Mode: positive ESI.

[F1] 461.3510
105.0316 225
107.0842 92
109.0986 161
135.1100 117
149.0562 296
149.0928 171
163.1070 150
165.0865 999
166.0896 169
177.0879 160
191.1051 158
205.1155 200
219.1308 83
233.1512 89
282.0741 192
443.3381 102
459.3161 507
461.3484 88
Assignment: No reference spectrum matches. Formula: undetermined. Losses from the precursor: H2O to 443.3381. By mass alone: 163.1070 C6H15N2O3+. tR 6.2 min.

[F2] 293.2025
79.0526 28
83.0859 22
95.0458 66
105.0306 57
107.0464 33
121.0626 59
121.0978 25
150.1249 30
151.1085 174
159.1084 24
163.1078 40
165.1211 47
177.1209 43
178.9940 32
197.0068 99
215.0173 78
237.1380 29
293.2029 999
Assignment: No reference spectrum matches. Formula: undetermined. Losses from the precursor: C4H8 to 237.1380. By mass alone: 83.0859 C6H11+. tR 6.3 min.

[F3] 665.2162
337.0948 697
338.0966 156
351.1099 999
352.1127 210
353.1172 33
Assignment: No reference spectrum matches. Candidate ion formulas, none certain: C42H33O8+ (97% of fragment height). tR 6.4 min.

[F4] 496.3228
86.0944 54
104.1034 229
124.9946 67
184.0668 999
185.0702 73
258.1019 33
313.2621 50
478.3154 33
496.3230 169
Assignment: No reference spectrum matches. Candidate ion formulas, none certain: C26H46N3O4S+ (76% of fragment height). tR 6.5 min.

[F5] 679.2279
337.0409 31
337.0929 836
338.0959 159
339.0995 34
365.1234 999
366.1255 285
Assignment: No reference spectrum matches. Candidate ion formulas, none certain: C32H39O16+ (85% of fragment height). tR 6.6 min.

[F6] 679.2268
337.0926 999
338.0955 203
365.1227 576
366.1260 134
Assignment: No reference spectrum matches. Candidate ion formulas, none certain: C32H39O16+ (89% of fragment height). tR 6.6 min.

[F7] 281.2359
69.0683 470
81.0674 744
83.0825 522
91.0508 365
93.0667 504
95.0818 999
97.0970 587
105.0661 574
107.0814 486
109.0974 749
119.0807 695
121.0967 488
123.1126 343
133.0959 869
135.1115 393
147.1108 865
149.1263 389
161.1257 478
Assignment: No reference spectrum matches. Formula: undetermined. tR 6.8 min.

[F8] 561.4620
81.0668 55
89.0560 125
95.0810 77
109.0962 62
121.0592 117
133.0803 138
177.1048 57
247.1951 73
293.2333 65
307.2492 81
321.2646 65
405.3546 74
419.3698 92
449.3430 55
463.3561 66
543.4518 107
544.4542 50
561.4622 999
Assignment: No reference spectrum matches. Formula: undetermined. Losses from the precursor: H2O to 543.4518. tR 6.9 min.

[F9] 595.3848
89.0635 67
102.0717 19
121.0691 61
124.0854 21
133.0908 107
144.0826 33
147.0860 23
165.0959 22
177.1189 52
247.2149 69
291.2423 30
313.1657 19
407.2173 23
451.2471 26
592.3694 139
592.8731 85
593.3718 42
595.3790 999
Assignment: Tentative composition C31H56NaO9+. This scan alone may not settle the call. tR 7.0 min.

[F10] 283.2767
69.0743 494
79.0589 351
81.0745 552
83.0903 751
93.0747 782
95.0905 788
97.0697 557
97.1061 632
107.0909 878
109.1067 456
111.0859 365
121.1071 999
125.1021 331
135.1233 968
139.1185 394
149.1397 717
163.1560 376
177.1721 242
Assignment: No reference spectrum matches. Formula: undetermined. tR 7.2 min.

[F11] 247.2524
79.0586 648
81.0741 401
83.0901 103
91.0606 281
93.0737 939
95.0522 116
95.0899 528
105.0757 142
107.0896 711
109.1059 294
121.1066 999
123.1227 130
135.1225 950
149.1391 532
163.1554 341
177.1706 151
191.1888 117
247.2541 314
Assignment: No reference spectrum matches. Formula: undetermined. Losses from the precursor: C4H8 to 191.1888. tR 7.2 min.

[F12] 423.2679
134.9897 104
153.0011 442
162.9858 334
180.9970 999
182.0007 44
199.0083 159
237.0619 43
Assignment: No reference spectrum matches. Candidate ion formulas, none certain: C23H39N2O3S+ (91% of fragment height). tR 7.5 min.

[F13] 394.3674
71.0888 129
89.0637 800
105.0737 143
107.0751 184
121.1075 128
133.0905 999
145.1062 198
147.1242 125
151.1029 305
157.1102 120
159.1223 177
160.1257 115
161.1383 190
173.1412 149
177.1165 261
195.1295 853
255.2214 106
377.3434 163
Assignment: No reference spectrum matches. Formula: undetermined. Losses from the precursor: NH3 to 377.3434. By mass alone: 147.1242 C5H15N4O+. tR 7.6 min.

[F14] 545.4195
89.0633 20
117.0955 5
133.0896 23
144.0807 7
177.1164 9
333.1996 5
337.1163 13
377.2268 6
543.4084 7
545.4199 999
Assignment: Tentative composition C32H58NaO5+. Another ion of the same compound would help confirm this. tR 7.9 min.

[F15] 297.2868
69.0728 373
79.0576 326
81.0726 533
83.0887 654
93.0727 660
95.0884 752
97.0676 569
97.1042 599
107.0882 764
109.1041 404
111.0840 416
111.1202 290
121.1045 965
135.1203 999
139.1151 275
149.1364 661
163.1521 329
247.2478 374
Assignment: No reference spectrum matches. Formula: undetermined. tR 8.2 min.

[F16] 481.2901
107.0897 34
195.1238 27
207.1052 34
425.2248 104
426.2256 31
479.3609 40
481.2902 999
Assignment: Tentative composition C32H37N2O2+. This scan alone may not settle the call. tR 8.3 min.
Possible structures for C32H36N2O2 [M+H]+ (probability): 4-[4-(4-butoxyanilino)phenyl]-N-(4-butoxyphenyl)aniline, CCCCOc1ccc(Nc2ccc(-c3ccc(Nc4ccc(OCCCC)cc4)cc3)cc2)cc1 (0.06); CCCCn1c2cc3c(=O)c4c(C)cc(C)cc4n(CCCC)c3cc2c(=O)c2c(C)cc(C)cc21 (0.05); 2,5,9-tributyl-12H-quinolino[2,3-b]acridine-7,14-dione, CCCCc1ccc2[nH]c3cc4c(=O)c5cc(CCCC)ccc5n(CCCC)c4cc3c(=O)c2c1 (0.03); none of these (0.86)

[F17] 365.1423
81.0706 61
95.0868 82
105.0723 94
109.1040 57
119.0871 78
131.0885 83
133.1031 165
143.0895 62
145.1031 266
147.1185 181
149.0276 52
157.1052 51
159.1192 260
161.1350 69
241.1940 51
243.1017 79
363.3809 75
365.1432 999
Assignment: Tentative composition C22H21O5+. tR 8.8 min.

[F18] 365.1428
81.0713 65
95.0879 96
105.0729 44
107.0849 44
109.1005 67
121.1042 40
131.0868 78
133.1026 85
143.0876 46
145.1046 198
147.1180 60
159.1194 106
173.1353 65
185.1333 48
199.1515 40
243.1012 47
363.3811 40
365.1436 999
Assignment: Tentative composition C22H21O5+. tR 8.8 min.

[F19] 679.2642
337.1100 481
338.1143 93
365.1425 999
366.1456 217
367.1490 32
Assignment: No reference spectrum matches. Candidate ion formulas, none certain: C33H43O15+ (86% of fragment height). tR 8.9 min.

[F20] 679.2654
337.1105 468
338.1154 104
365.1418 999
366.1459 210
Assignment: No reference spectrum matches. Candidate ion formulas, none certain: C33H43O15+ (87% of fragment height). tR 8.9 min.

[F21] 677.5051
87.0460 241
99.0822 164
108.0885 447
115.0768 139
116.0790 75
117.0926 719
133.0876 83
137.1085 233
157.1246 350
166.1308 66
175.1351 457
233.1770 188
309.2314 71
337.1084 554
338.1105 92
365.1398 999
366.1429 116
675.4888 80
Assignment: Tentative composition C37H70N2NaO7+. This scan alone may not settle the call. tR 9.0 min.

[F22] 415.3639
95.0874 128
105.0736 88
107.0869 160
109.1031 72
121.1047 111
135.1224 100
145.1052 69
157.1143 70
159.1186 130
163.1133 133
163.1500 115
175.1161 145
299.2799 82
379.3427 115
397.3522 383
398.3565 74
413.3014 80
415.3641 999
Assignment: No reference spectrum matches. Formula: undetermined. Losses from the precursor: H2O to 397.3522, 2 H2O to 379.3427. By mass alone: 163.1500 C12H19+, 109.1031 C8H13+, 107.0869 C8H11+, 95.0874 C7H11+. tR 9.2 min.

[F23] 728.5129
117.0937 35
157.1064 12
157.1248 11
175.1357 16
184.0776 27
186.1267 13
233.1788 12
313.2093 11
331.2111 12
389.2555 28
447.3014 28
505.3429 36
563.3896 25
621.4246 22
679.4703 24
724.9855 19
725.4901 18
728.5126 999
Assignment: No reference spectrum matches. Formula: undetermined. By mass alone: 157.1248 C9H17O2+. tR 9.2 min.

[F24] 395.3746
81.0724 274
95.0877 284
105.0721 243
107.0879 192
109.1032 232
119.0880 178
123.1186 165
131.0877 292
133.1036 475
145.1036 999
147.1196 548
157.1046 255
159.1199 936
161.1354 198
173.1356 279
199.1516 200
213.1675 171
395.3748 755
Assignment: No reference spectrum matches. Formula: undetermined. By mass alone: 123.1186 C9H15+, 109.1032 C8H13+, 107.0879 C8H11+, 95.0877 C7H11+. tR 9.3 min.

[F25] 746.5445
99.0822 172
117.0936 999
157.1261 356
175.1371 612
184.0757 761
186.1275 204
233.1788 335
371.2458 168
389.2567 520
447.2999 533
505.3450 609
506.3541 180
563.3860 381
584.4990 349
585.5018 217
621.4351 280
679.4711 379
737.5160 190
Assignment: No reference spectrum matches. Formula: undetermined. Losses from the precursor: C6H10O5 to 584.4990. tR 9.4 min.

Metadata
Sample origin: Homo sapiens
MS platform: maXis
Preparation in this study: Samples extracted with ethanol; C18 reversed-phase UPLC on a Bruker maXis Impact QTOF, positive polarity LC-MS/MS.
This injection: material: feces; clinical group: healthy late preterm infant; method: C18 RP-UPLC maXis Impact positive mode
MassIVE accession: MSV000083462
